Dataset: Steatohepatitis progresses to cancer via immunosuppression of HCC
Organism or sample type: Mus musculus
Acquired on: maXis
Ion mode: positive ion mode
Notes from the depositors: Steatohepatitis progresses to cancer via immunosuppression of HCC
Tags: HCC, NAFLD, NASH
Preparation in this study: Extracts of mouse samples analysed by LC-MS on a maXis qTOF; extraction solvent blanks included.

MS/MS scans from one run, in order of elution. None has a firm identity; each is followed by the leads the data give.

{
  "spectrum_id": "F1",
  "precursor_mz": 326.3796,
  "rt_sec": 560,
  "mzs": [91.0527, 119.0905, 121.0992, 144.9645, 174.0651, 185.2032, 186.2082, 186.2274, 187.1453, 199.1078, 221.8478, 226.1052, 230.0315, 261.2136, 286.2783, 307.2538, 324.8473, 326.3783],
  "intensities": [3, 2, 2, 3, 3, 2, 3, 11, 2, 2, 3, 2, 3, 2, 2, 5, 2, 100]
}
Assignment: Tentative composition C22H48N+. A better scan would help confirm this.

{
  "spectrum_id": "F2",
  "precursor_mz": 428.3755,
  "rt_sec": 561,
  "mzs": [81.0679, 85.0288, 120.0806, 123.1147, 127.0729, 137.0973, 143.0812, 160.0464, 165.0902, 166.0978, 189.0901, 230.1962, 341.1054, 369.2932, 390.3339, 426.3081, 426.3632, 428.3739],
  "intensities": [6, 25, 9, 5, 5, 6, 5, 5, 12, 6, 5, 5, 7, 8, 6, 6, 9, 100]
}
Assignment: Composition C25H50NO4+; not identified further. A better scan would help confirm this.

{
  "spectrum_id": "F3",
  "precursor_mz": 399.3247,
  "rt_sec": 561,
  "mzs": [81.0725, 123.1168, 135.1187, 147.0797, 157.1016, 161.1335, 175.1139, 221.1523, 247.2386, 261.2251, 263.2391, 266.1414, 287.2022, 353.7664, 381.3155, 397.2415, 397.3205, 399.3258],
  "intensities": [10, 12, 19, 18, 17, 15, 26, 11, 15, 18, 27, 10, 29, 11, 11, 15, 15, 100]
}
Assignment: Tentative composition C27H43O2+.

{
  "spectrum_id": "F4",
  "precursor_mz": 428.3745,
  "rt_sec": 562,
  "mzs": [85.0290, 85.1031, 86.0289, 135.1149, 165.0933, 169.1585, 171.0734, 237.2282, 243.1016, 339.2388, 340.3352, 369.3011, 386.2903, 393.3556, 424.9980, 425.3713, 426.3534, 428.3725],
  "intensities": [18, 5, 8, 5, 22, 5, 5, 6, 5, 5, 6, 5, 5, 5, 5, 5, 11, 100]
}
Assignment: Tentative composition C25H50NO4+.

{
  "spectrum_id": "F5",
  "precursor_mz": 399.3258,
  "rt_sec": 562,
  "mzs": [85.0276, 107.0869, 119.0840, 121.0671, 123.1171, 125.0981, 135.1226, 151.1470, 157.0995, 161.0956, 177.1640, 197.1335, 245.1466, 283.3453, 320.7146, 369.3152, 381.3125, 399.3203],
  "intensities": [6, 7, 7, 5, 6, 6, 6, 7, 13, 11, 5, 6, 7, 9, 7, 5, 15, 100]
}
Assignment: Tentative formulas, best first: C27H43O2+ 0.85; C22H43N2O4+ 0.11. If C27H43O2+: fragments: 381.3125 C27H41O+, 369.3152 C26H41O+, 197.1335 C15H17+, 177.1640 C13H21+, 161.0956 C11H13O+, 157.0995 C12H13+, 151.1470 C11H19+, 123.1171 C9H15+, 119.0840 C9H11+, 107.0869 C8H11+, 85.0276 C4H5O2+. Losses from the precursor: H2O to 381.3125, CH2O to 369.3152.

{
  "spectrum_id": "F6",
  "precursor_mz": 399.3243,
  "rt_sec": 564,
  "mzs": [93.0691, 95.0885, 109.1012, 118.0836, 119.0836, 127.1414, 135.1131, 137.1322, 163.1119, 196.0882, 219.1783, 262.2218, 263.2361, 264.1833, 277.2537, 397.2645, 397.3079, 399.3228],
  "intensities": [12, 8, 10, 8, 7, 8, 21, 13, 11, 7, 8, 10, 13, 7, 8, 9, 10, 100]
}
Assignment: Tentative composition C27H43O2+. A better scan would help confirm this.

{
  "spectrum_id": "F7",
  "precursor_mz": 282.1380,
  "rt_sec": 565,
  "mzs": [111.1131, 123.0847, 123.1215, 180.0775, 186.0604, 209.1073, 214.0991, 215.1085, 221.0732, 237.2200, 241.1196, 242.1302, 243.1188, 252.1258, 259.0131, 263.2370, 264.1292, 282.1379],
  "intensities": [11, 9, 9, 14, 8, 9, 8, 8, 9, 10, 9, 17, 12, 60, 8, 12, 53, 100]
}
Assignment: Losses from the precursor: H2O to 264.1292, CH2O to 252.1258.

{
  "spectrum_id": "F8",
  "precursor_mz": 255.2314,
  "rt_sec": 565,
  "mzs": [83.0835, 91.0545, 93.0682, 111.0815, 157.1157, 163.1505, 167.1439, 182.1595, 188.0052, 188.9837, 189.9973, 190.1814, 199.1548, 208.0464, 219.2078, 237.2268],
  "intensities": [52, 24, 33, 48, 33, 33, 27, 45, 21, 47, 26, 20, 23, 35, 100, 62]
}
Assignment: Composition C16H31O2+; not identified further. A better scan would help confirm this. Much of the strong signal is not assigned to this ion.

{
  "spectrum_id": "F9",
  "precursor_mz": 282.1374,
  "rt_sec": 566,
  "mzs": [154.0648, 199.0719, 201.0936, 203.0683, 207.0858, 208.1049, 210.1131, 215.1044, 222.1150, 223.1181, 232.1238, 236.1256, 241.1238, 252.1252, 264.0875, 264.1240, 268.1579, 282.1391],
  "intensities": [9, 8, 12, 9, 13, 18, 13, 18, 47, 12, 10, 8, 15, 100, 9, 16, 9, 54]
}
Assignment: Losses from the precursor: CH2O to 252.1252, C2H4O2 to 222.1150.

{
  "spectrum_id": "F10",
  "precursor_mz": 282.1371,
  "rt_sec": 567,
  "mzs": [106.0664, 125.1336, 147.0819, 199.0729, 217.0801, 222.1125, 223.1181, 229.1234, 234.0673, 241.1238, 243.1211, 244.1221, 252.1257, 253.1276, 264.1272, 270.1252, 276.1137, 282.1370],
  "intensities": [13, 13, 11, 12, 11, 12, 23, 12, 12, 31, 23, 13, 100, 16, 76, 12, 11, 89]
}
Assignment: Tentative formulas, best first: C14H21ClN3O+ 0.43. Losses from the precursor: H2O to 264.1272, CH2O to 252.1257. Low-mass fragments fit 125.1336 C9H17+.

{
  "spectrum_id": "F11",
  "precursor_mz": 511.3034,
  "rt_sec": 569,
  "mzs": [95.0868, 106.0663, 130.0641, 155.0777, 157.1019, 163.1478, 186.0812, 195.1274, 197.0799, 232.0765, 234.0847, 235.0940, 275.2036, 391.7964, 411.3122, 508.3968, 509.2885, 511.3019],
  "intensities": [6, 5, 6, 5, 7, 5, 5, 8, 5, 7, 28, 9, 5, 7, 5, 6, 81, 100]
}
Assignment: Low-mass fragments fit 95.0868 C7H11+.

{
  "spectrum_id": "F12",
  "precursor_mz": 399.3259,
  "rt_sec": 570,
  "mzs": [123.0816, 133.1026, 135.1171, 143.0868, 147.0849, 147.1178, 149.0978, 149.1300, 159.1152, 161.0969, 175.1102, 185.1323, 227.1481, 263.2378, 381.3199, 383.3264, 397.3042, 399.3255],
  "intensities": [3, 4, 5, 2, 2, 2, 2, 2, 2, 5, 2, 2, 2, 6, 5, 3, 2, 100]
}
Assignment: Low-mass fragments fit 135.1171 C10H15+.

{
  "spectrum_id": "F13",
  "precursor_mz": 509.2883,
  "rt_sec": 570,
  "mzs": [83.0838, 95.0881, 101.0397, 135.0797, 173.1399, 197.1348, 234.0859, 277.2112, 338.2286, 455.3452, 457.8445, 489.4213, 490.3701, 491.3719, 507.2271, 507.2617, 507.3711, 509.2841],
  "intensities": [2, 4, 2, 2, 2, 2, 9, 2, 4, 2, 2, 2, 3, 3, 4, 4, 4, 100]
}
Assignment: Tentative composition C29H42NaO6+. A better scan would help confirm this.

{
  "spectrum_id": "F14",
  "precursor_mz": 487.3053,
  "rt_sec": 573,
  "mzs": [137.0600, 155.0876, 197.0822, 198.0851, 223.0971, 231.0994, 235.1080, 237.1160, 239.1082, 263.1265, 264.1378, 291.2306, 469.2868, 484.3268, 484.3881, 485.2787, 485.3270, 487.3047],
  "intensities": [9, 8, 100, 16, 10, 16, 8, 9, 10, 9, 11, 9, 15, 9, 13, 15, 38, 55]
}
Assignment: Tentative composition C29H43O6+. (p = 0.68).
Fragment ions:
- 487.3047 precursor
- 291.2306 C19H31O2+
- 263.1265 C15H19O4+
- 239.1082 C16H15O2+
- 231.0994 C14H15O3+
- 223.0971 C12H15O4+
- 197.0822 C10H13O4+
- 137.0600 C8H9O2+

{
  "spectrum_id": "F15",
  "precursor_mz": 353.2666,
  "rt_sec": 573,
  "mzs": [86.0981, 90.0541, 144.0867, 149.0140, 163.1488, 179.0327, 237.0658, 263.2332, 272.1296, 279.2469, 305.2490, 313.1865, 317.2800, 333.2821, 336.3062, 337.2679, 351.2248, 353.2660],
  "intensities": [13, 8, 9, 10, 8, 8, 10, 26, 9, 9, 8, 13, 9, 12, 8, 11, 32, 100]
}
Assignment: Low-mass fragments fit 163.1488 C12H19+, 90.0541 C3H8NO2+.
